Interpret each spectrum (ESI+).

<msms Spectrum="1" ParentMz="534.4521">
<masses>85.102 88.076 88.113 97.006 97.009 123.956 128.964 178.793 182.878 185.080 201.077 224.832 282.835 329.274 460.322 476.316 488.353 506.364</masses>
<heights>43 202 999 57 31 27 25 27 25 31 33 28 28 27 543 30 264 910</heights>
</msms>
Best ion formula, uncertain: C33H60NO4+. A better scan would help confirm this. Much of the strong signal is not assigned to this ion. The spectrum may be mixed. Retention time: 450 s. Energy setting: 27.5.

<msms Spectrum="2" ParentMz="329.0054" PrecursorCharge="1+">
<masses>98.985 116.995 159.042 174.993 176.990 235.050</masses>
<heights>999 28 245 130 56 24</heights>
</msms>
Best ion formula, uncertain: C9H19Cl3O4P+. What was isolated is the M+2 isotope of that ion. Retention time: 456 s. Energy setting: 27.5.

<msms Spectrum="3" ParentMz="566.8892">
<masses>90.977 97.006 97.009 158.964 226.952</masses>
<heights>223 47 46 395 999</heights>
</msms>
Likely inorganic or metal-containing ion. Retention time: 450 s. Energy setting: 27.5.

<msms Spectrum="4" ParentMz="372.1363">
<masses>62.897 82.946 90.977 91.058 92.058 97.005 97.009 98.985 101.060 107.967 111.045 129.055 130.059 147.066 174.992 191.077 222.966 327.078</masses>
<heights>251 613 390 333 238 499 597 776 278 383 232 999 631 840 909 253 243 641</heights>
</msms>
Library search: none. No formula scored well. Precursor loses C2H7N to 327.078. By mass alone: 147.066 C6H11O4+, 129.055 C6H9O3+, 111.045 C6H7O2+, 101.060 C5H9O2+. The spectrum may be mixed. Retention time: 452 s. Energy setting: 27.5.

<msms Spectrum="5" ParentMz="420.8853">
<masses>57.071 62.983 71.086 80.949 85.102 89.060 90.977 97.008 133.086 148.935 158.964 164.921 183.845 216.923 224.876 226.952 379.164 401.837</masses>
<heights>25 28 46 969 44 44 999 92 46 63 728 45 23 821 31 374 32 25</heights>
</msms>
Likely inorganic or metal-containing ion. Retention time: 453 s. Energy setting: 27.5.

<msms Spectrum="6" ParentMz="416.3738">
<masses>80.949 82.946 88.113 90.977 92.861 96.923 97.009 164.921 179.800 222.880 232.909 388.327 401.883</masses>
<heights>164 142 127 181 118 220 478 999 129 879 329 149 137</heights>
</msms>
Best ion formula, uncertain: C24H50NO4+. A better scan would help confirm this. Much of the strong signal is not assigned to this ion. Retention time: 454 s. Energy setting: 27.5.

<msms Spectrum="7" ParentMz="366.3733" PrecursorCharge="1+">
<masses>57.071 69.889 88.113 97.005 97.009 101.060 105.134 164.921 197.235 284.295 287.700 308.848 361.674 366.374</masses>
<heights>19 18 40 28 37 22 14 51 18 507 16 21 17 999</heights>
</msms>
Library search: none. Tentative formulas, best first: C24H48NO+ (score 0.62, explains 35%). If right, neutral C24H47NO, [M+H]+. Assuming C24H48NO+: fragment formulas: 284.295 C18H38NO+, 88.113 C5H14N+. Retention time: 451 s. Energy setting: 27.5.

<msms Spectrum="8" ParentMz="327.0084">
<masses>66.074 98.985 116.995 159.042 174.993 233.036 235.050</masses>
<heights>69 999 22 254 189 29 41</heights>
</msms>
Best ion formula, uncertain: C9H19Cl3O4P+. Retention time: 456 s. Energy setting: 27.5.

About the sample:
MS platform: Thermo Q Exactive Orbitrap
Run type: blank
Method: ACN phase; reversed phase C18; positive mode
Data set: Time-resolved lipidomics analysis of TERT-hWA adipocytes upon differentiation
